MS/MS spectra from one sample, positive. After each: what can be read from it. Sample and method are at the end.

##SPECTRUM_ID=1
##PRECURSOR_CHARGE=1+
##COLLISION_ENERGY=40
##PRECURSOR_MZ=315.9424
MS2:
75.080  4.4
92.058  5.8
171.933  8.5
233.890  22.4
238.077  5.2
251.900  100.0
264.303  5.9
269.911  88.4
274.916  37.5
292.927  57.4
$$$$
Likely inorganic or metal-containing ion. Estimated probability 0.80. Retention 12.9 min.

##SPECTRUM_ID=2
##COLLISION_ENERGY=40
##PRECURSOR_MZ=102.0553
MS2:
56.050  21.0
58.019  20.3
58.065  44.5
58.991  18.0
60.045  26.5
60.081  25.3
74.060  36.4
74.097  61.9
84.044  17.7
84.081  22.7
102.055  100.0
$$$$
C4H8NO2+; most likely C4H7NO2 as [M+H]+. No structure assigned. The spectrum may be mixed. Retention 12.9 min.

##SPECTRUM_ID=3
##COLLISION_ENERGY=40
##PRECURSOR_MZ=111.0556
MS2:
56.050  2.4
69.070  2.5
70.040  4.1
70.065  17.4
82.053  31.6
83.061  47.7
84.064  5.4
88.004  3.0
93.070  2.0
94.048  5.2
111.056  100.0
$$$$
C5H7N2O+; most likely C5H6N2O as [M+H]+. No structure assigned. This scan alone may not settle the call. Estimated probability 0.92. The spectrum may be mixed. Retention 12.9 min.
Peak assignments: m/z 56.050 C3H6N+ | m/z 83.061 C4H7N2+ | m/z 111.056 C5H7N2O+ (precursor)
Structure candidates for C5H6N2O [M+H]+, most likely first: Imidazole-4-acetaldehyde, O=CCc1c[nH]cn1 0.32 | none of these 0.68

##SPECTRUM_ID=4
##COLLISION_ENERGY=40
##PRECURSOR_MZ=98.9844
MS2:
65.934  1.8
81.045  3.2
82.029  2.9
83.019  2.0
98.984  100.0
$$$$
The ion is H4O4P+. Possibly formed in the source. Retention 12.9 min.

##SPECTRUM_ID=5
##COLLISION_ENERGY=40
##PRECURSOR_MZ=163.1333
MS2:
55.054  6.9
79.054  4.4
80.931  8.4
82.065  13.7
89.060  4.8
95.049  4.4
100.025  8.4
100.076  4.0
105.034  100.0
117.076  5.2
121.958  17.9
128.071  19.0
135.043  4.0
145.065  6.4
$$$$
C8H19O3+; most likely C8H18O3 as [M+H]+. No structure assigned. Much of the strong signal is not assigned to this ion. The spectrum may be mixed. Retention 12.9 min.

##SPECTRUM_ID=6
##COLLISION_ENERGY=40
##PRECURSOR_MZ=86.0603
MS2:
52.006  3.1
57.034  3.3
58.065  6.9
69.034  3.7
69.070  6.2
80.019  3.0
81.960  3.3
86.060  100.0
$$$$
C4H8NO+; most likely C4H7NO as [M+H]+. No structure assigned. The spectrum may be mixed. Retention 12.9 min.

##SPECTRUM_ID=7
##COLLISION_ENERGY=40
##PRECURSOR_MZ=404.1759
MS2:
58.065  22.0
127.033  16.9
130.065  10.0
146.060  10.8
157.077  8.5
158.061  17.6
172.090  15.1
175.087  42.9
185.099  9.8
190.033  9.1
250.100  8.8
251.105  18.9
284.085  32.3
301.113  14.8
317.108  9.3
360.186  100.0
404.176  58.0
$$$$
Losses from the precursor: CO2 to 360.186. Fragments with one fitting formula: 157.077 C10H9N2+, 130.065 C9H8N+, 58.065 C3H8N+. Formula candidates: C19H26N5O3S+ 0.49. Retention 12.9 min.

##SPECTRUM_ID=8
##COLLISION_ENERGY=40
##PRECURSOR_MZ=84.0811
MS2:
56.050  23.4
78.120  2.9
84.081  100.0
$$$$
The ion is C5H10N+. Possibly formed in the source. Estimated probability 0.96. Retention 13.0 min.
Peak assignments: m/z 56.050 C3H6N+ | m/z 84.081 C5H10N+ (precursor)

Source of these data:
MS platform: Thermo Q Exactive HF-X Orbitrap
Method: positive ion data-dependent MS/MS
Run type: pooled QC
Run details: material: Blood (serum); chromatography: HILIC; SeQuant ZIC- pHILIC (150 x 2.1mm,5um)
Project: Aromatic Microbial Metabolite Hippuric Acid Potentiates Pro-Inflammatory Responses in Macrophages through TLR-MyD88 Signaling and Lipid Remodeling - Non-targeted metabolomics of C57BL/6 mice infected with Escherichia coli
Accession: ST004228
